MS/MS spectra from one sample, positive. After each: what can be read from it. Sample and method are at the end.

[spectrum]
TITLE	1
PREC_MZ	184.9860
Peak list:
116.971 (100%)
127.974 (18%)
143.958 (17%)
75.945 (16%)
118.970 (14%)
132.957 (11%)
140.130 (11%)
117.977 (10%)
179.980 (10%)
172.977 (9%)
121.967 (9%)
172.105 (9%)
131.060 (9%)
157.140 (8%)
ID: Likely inorganic or metal-containing ion. This scan alone may not settle the call. Estimated probability 0.78. Retention 9.0 min.

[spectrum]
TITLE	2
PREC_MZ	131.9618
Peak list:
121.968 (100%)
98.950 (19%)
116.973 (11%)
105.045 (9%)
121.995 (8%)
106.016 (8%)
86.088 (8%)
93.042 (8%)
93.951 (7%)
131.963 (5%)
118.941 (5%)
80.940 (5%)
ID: Likely inorganic or metal-containing ion. This scan alone may not settle the call. Estimated probability 0.77. Retention 9.0 min.

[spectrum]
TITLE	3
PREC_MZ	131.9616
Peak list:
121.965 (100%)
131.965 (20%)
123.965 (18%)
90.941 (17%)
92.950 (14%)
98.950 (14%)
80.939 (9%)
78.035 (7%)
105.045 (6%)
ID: Likely inorganic or metal-containing ion. Estimated probability 0.80. Retention 9.0 min.

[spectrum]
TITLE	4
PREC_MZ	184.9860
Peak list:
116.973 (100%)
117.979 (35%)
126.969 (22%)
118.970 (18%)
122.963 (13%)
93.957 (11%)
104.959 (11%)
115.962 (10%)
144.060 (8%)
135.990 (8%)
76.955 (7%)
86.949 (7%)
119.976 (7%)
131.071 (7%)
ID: Likely inorganic or metal-containing ion. Estimated probability 0.80. Retention 9.0 min.

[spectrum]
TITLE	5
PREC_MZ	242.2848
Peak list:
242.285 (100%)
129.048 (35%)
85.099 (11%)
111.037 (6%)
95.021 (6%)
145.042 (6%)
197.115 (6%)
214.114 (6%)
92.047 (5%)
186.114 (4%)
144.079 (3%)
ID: Ion formula probably C16H36N+. Retention 9.0 min.

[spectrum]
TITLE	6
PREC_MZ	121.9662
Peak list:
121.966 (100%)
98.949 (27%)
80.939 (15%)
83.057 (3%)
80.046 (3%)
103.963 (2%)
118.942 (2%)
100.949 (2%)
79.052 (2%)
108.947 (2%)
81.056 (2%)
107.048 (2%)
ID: Likely inorganic or metal-containing ion. Estimated probability 0.80. Retention 9.5 min.

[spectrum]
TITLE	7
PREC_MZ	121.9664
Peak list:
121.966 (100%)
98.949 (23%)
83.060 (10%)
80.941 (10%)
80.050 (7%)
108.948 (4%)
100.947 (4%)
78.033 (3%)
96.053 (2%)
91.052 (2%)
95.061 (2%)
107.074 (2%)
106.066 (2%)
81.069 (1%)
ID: Likely inorganic or metal-containing ion. Estimated probability 0.80. Retention 9.5 min.

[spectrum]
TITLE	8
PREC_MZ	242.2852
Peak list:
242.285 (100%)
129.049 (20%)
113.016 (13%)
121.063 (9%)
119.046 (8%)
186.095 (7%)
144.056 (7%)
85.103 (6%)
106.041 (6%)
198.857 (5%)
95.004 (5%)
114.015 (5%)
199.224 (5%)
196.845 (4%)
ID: Ion formula probably C16H36N+. This scan alone may not settle the call. Retention 9.6 min.

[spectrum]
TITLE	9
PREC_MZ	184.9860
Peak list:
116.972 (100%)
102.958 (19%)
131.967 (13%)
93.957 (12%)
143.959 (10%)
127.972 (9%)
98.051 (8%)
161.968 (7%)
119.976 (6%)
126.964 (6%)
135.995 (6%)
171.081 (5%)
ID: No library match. Candidate ion formulas, none certain: C5H2ClN4O2+ (33% of fragment height). Retention 9.6 min.

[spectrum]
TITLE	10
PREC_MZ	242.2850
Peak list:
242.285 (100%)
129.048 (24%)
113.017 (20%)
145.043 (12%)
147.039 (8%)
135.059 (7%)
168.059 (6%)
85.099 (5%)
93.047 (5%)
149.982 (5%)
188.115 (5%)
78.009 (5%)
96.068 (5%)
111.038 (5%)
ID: Ion formula probably C16H36N+. Retention 9.6 min.

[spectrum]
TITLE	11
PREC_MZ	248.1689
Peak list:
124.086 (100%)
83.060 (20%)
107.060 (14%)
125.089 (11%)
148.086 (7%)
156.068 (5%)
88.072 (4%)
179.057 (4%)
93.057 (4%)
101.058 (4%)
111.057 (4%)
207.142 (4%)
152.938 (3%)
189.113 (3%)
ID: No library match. No confident formula. Retention 9.8 min.

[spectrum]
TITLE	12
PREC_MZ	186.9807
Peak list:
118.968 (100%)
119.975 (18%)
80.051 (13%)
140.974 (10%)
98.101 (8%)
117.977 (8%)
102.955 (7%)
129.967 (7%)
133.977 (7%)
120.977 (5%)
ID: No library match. Candidate ion formulas, none certain: C5H3N2O4S+ (39% of fragment height). Retention 9.8 min.

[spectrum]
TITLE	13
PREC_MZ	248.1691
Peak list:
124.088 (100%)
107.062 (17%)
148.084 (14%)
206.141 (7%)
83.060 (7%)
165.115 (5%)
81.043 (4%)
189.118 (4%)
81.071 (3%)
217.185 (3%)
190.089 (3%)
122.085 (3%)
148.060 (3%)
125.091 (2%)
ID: Ion formula probably C12H19N6+. What was isolated is the M+1 isotope of that ion. Estimated probability 0.58. Retention 9.9 min.

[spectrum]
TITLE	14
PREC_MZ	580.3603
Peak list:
184.073 (100%)
86.097 (46%) = C5H12N+
125.000 (41%)
580.360 (13%) = C28H55NO9P+ (precursor)
439.341 (3%)
95.087 (3%)
98.982 (3%)
282.281 (3%)
87.099 (2%)
ID: C28H55NO9P+; most likely C28H54NO9P as [M+H]+. No structure assigned. Likely class: Glycerophospholipids. Estimated probability 0.92. Retention 9.9 min.

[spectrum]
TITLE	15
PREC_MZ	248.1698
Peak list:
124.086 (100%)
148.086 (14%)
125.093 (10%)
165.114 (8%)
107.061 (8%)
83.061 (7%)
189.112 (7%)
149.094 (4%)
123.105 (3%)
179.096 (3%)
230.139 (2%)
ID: Ion formula probably C12H19N6+. What was isolated is the M+1 isotope of that ion. Estimated probability 0.71. Retention 9.9 min.

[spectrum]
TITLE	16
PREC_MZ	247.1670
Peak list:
124.087 (100%) = C6H10N3+
83.061 (17%) = C4H7N2+
148.088 (10%) = C8H10N3+ (C4H9N3 lost)
189.113 (5%) = C10H13N4+ (C2H6N2 lost)
247.165 (4%) = C12H19N6+ (precursor)
123.872 (3%)
125.093 (3%)
143.001 (3%)
80.048 (3%)
96.081 (3%)
165.114 (3%)
136.973 (2%)
203.876 (2%)
ID: Ion formula probably C12H19N6+. Estimated probability 0.74. Retention 9.9 min.

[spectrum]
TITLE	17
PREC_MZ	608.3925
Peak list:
184.073 (100%)
86.097 (35%) = C5H12N+
124.999 (30%)
608.393 (9%) = C30H59NO9P+ (precursor)
185.074 (8%)
98.984 (4%)
606.377 (3%)
81.070 (2%)
ID: A weak lead: PC 22:1;O, C30H58NO9P, [M+H]+. Estimated probability 0.63. Retention 9.9 min.

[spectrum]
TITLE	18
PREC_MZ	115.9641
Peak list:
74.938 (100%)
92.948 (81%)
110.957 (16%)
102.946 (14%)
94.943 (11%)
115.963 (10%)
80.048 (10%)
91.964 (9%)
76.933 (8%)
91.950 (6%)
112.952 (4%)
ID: Likely inorganic or metal-containing ion. Estimated probability 0.80. Retention 9.9 min.

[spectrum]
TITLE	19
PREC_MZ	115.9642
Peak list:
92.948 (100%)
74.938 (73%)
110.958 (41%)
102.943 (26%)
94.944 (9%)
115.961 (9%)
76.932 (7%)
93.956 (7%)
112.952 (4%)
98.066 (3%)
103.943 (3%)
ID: Likely inorganic or metal-containing ion. Estimated probability 0.80. Retention 9.9 min.

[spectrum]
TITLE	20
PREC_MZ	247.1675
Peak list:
124.087 (100%) = C6H10N3+
83.060 (17%) = C4H7N2+
206.139 (16%)
148.086 (12%)
125.089 (10%)
107.059 (8%)
149.091 (8%)
247.169 (7%) = C12H19N6+ (precursor)
81.067 (5%)
179.156 (5%)
212.942 (4%)
178.143 (4%)
187.101 (4%)
146.072 (4%)
ID: Ion formula probably C12H19N6+. This scan alone may not settle the call. Estimated probability 0.73. Retention 9.9 min.

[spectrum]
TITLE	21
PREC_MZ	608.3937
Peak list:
184.074 (100%)
86.097 (35%) = C5H12N+
124.999 (28%)
185.076 (8%)
143.011 (5%) = C2H8O5P+
608.394 (5%) = C30H59NO9P+ (precursor)
98.985 (4%)
85.027 (3%)
ID: A weak lead: PC 22:1;O, C30H58NO9P, [M+H]+. Estimated probability 0.63. Retention 9.9 min.

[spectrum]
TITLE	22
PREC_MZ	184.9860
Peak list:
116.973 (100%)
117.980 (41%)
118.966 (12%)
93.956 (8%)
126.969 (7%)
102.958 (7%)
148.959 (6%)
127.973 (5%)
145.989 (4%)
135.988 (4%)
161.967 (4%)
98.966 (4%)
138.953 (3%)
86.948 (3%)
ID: Likely inorganic or metal-containing ion. Estimated probability 0.80. Retention 10.0 min.

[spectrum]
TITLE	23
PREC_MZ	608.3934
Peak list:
184.074 (100%)
86.097 (30%) = C5H12N+
125.000 (26%)
608.392 (8%) = C30H59NO9P+ (precursor)
185.077 (5%)
98.983 (4%)
143.012 (3%)
87.101 (2%)
159.066 (2%)
186.080 (2%)
85.027 (2%)
104.107 (2%)
ID: A weak lead: PC 22:1;O, C30H58NO9P, [M+H]+. Estimated probability 0.63. Retention 10.0 min.

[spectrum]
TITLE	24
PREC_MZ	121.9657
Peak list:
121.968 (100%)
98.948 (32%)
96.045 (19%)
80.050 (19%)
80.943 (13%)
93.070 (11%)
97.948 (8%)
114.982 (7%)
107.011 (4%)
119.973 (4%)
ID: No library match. No confident formula. Retention 10.0 min.

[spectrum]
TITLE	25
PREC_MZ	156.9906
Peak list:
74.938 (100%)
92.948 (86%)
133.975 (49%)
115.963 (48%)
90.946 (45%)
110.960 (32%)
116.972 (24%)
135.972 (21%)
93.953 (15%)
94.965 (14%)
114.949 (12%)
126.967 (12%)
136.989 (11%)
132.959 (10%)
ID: Likely inorganic or metal-containing ion. Estimated probability 0.80. Retention 10.1 min.

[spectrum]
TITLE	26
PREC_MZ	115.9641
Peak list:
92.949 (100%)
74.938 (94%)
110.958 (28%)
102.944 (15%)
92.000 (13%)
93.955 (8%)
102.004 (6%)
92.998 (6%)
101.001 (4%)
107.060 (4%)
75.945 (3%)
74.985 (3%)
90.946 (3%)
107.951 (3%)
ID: Likely inorganic or metal-containing ion. Estimated probability 0.80. Retention 10.1 min.

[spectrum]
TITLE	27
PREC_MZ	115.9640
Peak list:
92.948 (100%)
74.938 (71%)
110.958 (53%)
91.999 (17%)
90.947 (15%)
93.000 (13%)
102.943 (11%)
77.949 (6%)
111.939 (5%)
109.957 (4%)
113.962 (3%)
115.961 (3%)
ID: Likely inorganic or metal-containing ion. Estimated probability 0.80. Retention 10.2 min.

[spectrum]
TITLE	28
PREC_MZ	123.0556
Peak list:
123.056 (100%) = C6H7N2O+ (precursor)
80.049 (77%) = C5H6N+ (HNCO lost)
99.948 (46%)
96.044 (41%) = C5H6NO+ (HCN lost)
117.957 (19%)
78.034 (18%) = C5H4N+ (CH3NO lost)
90.948 (17%)
98.943 (15%)
108.960 (11%)
100.939 (7%)
91.956 (7%)
97.046 (7%)
102.940 (6%)
97.031 (5%)
ID: C6H7N2O+; most likely C6H6N2O as [M+H]+. No structure assigned. Likely class: Pyridines and derivatives. This scan alone may not settle the call. Estimated probability 0.87. Retention 10.2 min.
Candidates for C6H6N2O [M+H]+, with the chance of each: Nicotinamide, NC(=O)c1cccnc1, p=0.30; Isonicotinamide, NC(=O)c1ccncc1, p=0.07; 4H-pyrrolo[1,2-e][1,2,5]oxadiazine, C1=NOc2cccn2C1, p=0.05; none of these, p=0.58

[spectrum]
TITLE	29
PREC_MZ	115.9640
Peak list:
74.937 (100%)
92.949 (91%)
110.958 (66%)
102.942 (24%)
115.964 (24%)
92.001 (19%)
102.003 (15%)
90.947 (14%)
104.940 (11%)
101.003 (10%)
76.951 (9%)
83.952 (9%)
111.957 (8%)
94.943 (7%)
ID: Likely inorganic or metal-containing ion. Estimated probability 0.80. Retention 10.2 min.

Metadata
Instrument: maXis
Preparation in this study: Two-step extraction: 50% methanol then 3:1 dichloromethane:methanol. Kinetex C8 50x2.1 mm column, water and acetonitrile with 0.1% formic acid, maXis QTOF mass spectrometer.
Run type: pooled QC
Title: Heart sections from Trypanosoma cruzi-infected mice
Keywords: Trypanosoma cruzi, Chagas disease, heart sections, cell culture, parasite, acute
